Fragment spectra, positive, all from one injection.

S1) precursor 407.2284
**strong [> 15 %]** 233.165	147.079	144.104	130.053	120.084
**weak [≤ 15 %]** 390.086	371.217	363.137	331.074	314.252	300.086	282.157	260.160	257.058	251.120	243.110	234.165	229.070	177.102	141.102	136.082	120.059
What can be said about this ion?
Ion formula probably C20H31N4O5+. Estimated probability 0.90. RT 2.3 min.
Annotated peaks: 141.102 C7H13N2O+; 144.104 C7H14NO2+; 177.102 C10H13N2O+; 233.165 C14H21N2O+; 243.110 C9H15N4O4+; 260.160 C11H22N3O4+

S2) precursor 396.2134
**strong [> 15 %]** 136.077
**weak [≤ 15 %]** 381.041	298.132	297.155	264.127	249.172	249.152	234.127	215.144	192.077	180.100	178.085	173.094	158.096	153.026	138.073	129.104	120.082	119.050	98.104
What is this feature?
Small ions: 136.077 C8H10NO+, 120.082 C8H10N+. RT 2.4 min.

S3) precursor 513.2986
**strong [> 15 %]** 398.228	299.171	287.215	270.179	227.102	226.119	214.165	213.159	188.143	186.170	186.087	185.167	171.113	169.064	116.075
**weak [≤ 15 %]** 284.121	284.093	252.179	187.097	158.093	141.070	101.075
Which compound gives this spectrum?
C23H41N6O7+; most likely C23H40N6O7 as [M+H]+. No structure assigned. Estimated probability 0.82. RT 2.5 min.
Annotated peaks: 141.070 C11H9+; 158.093 C6H12N3O2+; 171.113 C8H15N2O2+; 185.167 C10H21N2O+; 186.087 C7H12N3O3+; 188.143 C13H18N+; 226.119 C10H16N3O3+; 270.179 C8H24N5O5+; 284.121 C7H18N5O7+; 287.215 C18H27N2O+; 398.228 C19H32N3O6+

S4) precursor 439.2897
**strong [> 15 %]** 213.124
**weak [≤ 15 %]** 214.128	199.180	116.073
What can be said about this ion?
[M+H]+ of C22H38N4O5; a weak lead is CCC(C)C(N)C(=O)NC(CC(C)C)C(=O)N1CCCC1C(=O)N1CCCC1C(=O)O or something close to it. Class: Polypeptides. Estimated probability 0.51. RT 2.8 min.
Annotated peaks: 199.180 C11H23N2O+; 213.124 C10H17N2O3+
Possible structures for C22H38N4O5 [M+H]+ (probability): CCC(C)C(N)C(=O)NC(CC(C)C)C(=O)N1CCCC1C(=O)N1CCCC1C(=O)O: 0.15; CCC(C)C(NC(=O)C(N)CC(C)C)C(=O)N1CCCC1C(=O)N1CCCC1C(=O)O (in silico): 0.06; CC(C)CC(N)C(=O)NC(CC(C)C)C(=O)N1CCCC1C(=O)N1CCCC1C(=O)O (in silico): 0.05; CCC(C)C(N)C(=O)NC(C(=O)N1CCCC1C(=O)N1CCCC1C(=O)O)C(C)CC (in silico): 0.04; not listed: 0.70

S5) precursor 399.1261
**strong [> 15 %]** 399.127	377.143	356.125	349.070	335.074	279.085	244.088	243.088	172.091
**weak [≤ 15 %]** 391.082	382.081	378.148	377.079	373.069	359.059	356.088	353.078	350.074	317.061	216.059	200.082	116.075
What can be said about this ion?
Tentatively Riboflavin, Cc1cc2nc3c(=O)[nH]c(=O)nc-3n(CC(O)C(O)C(O)CO)c2cc1C (C17H20N4O6, [M+Na]+). Estimated probability 0.58. RT 2.8 min.
Annotated peaks: 353.078 C16H14N2NaO6+ loss of CH6N2; 356.088 C15H15N3NaO6+ loss of C2H5N; 356.125 C16H19N3NaO5+ loss of HNCO; 399.127 precursor
Possible structures for C17H20N4O6 [M+Na]+ (probability): Riboflavin, Cc1cc2nc3c(=O)[nH]c(=O)nc-3n(CC(O)C(O)C(O)CO)c2cc1C: 0.58; not listed: 0.42

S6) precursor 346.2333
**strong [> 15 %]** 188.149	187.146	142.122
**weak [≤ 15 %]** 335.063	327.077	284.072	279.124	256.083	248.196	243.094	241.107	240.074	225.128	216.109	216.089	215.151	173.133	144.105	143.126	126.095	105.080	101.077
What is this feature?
Ion formula probably C16H32N3O5+. A better scan would help confirm this. Estimated probability 0.75. RT 2.8 min.
Annotated peaks: 173.133 C13H17+; 187.146 C9H19N2O2+; 216.089 C9H14NO5+; 248.196 C11H26N3O3+ loss of C5H6O2
Possible structures for C16H31N3O5 [M+H]+ (probability): Thr-Ile-Ile, CCC(C)C(NC(=O)C(NC(=O)C(N)C(C)O)C(C)CC)C(=O)O: 0.27; Thr-Leu-Ile, CCC(C)C(NC(=O)C(CC(C)C)NC(=O)C(N)C(C)O)C(=O)O: 0.14; Thr-Leu-Leu, CC(C)CC(NC(=O)C(CC(C)C)NC(=O)C(N)C(C)O)C(=O)O: 0.06; Thr-Ile-Leu, CCC(C)C(NC(=O)C(N)C(C)O)C(=O)NC(CC(C)C)C(=O)O: 0.06; not listed: 0.47

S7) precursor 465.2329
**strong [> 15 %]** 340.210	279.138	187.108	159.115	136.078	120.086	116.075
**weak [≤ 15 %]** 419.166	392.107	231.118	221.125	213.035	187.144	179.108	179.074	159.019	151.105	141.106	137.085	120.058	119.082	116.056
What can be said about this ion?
Ion formula probably C22H33N4O7+. RT 2.9 min.

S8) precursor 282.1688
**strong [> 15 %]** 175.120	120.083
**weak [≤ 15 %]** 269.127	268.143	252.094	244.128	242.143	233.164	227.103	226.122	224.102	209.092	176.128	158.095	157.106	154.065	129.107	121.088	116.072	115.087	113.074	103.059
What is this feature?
Candidate ion formulas, none certain: C15H24NO4+ 0.46. Small ions: 116.072 C5H10NO2+. RT 3.2 min.

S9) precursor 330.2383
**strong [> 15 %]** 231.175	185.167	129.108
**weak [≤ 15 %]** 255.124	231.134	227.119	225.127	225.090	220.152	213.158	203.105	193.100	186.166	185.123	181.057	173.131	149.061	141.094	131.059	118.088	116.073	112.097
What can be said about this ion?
C16H32N3O4+; most likely C16H31N3O4 as [M+H]+. No structure assigned. Estimated probability 0.78. RT 3.2 min.
Annotated peaks: 118.088 C5H12NO2+; 149.061 C9H9O2+; 173.131 C8H17N2O2+; 185.167 C10H21N2O+; 203.105 C8H15N2O4+; 231.134 C10H19N2O4+ loss of C6H13N
Possible structures for C16H31N3O4 [M+H]+ (probability): Leu-Val-Val, CC(C)CC(N)C(=O)NC(C(=O)NC(C(=O)O)C(C)C)C(C)C: 0.23; Val-Ile-Val, CCC(C)C(NC(=O)C(N)C(C)C)C(=O)NC(C(=O)O)C(C)C: 0.10; Val-Leu-Val, CC(C)CC(NC(=O)C(N)C(C)C)C(=O)NC(C(=O)O)C(C)C: 0.06; not listed: 0.61

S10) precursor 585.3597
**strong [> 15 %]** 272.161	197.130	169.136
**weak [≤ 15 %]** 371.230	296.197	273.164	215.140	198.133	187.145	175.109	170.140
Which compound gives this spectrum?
Ion formula probably C27H49N6O8+. Estimated probability 0.52. RT 3.3 min.
Annotated peaks: 175.109 C7H15N2O3+; 187.145 C9H19N2O2+; 197.130 C10H17N2O2+; 215.140 C10H19N2O3+; 272.161 C12H22N3O4+
Possible structures for C27H48N6O8 [M+H]+ (probability): CC(C)CC(NC(=O)CNC(=O)C(CCO)NC(=O)C(NC(=O)C(NC(=O)C1CCCN1)C(C)C)C(C)C)C(=O)O (in silico): 0.12; not listed: 0.88

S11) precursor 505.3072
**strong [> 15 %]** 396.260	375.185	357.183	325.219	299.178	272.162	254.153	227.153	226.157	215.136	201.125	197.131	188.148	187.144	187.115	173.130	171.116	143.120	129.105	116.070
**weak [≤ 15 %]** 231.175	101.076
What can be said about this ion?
Small ions: 143.120 C7H15N2O+, 116.070 C5H10NO2+. RT 3.5 min.

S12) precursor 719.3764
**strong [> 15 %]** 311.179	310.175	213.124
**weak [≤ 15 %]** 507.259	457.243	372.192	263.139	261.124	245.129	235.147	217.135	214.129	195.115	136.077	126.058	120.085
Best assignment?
Ion formula probably C33H56KN6O9+. This ion alone may not settle the call. Estimated probability 0.54. RT 3.6 min.
Annotated peaks: 136.077 C8H10NO+

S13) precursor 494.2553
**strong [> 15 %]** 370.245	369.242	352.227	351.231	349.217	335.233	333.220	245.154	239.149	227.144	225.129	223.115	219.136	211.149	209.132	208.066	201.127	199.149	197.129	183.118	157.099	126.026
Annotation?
Ion formula probably C26H40NO6S+. Class: Steroids and steroid derivatives. Estimated probability 0.88. RT 3.7 min.
Annotated peaks: 183.118 C14H15+; 199.149 C15H19+; 201.127 C14H17O+; 208.066 C7H14NO4S+; 211.149 C16H19+; 225.129 C16H17O+; 227.144 C16H19O+; 245.154 C16H21O2+; 333.220 C24H29O+; 349.217 C24H29O2+; 351.231 C24H31O2+; 352.227 C23H30NO2+; 369.242 C24H33O3+; 370.245 C20H36NO3S+

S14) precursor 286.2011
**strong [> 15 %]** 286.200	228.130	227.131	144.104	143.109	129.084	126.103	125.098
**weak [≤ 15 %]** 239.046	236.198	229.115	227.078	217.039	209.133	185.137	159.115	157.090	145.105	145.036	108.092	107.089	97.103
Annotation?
Losses from the precursor: C3H9N to 227.131. Small ions: 143.109 C8H15O2+, 97.103 C7H13+. RT 4.1 min.

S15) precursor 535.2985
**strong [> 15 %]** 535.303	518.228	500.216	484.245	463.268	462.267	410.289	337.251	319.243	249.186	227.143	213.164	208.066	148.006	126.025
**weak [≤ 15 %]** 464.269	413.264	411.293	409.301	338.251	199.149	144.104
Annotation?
Unassigned. RT 4.2 min.

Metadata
Source given for the study: animalia
MS platform: maXis
Preparation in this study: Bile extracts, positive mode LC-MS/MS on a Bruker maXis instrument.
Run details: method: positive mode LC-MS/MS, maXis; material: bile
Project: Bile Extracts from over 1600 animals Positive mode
Keywords: Bile Acids, Animals, Bile Salts
